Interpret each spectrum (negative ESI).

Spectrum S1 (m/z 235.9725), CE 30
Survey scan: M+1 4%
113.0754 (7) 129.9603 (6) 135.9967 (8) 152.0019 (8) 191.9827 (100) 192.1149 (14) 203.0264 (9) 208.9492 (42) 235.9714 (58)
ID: Likely inorganic or metal-containing ion. Estimated probability 0.80. Observed at 731 s.

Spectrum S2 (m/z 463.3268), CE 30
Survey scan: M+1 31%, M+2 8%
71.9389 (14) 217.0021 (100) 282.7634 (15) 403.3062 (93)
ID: Best ion formula, uncertain: C24H47O8-. Some main peaks are unassigned, so the spectrum may be mixed. Observed at 732 s.

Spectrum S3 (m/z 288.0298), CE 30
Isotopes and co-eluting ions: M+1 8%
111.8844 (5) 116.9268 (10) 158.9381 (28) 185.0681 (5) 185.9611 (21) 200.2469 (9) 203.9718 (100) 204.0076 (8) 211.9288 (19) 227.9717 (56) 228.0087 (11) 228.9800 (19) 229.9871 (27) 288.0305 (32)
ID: Likely inorganic or metal-containing ion. Estimated probability 0.80. Observed at 732 s.

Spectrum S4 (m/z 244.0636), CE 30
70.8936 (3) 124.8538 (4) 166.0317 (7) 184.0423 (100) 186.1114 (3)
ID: Best ion formula, uncertain: C10H14NO4S-. This scan alone may not settle the call. Estimated probability 0.84. Observed at 732 s.

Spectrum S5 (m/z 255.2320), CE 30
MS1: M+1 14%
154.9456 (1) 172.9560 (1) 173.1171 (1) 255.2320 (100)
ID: Best ion formula, uncertain: C16H31O2-. Observed at 733 s.

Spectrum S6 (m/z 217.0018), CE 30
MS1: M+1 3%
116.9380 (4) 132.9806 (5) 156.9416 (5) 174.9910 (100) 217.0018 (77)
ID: Tentative formulas, best first: C7H6ClN2O4- (58% of fragment height). Neutral losses: C2H2O to 174.9910. Observed at 733 s.

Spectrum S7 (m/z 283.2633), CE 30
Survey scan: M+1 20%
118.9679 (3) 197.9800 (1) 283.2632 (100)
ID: Composition C18H35O2-; not identified further. This scan alone may not settle the call. Observed at 733 s.

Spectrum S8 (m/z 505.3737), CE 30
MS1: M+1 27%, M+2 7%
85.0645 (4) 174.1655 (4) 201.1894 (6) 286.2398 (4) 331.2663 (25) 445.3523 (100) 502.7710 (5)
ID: Best ion formula, uncertain: C27H53O8-. This scan alone may not settle the call. Estimated probability 0.88. Observed at 733 s.

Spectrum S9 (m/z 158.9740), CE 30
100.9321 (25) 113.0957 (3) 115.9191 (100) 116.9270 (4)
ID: Likely inorganic or metal-containing ion. Estimated probability 0.80. Observed at 734 s.

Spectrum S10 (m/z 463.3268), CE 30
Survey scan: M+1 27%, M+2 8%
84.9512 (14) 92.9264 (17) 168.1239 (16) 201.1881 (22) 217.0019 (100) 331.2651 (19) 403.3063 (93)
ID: Best ion formula, uncertain: C24H47O8-. This scan alone may not settle the call. Some main peaks are unassigned, so the spectrum may be mixed. Observed at 734 s.

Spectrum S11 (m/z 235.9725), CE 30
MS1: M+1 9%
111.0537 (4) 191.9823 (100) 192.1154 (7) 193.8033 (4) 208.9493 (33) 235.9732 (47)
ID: Likely inorganic or metal-containing ion. Estimated probability 0.80. Observed at 734 s.

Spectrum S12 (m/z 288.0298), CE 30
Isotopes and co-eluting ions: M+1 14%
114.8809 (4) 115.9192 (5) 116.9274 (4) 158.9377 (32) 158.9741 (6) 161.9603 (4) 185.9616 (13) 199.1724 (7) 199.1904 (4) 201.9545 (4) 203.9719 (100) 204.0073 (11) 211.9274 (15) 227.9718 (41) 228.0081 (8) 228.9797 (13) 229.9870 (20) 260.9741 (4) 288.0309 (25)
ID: Likely inorganic or metal-containing ion. Estimated probability 0.80. Observed at 734 s.

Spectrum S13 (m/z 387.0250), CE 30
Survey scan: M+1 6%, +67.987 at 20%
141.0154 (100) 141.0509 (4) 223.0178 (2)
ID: Reads as salt cluster ion (C10H15O10Na4-). Estimated probability 0.79. Observed at 735 s.

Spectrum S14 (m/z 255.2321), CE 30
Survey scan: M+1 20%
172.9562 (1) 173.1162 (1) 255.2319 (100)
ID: Composition C16H31O2-; not identified further. This scan alone may not settle the call. Observed at 735 s.

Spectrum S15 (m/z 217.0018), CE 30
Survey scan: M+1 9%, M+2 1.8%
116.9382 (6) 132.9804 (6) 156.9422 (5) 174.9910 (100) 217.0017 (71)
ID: Tentative formulas, best first: C6H6N2O5P- (60% of fragment height). Neutral losses: C2H2O to 174.9910. Observed at 735 s.

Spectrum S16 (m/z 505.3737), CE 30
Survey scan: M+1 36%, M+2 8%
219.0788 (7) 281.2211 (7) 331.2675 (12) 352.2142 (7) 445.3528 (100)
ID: Best ion formula, uncertain: C27H53O8-. Estimated probability 0.90. Observed at 736 s.

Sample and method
Species: Homo sapiens
Mass spectrometer: Thermo Q Exactive Plus Orbitrap
Preparation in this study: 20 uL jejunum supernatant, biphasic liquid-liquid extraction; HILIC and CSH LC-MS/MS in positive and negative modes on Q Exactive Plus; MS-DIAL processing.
Sample: method: CSH, negative mode; time: time point 17; material: jejunum lumen supernatant; factor: Time point 17
Data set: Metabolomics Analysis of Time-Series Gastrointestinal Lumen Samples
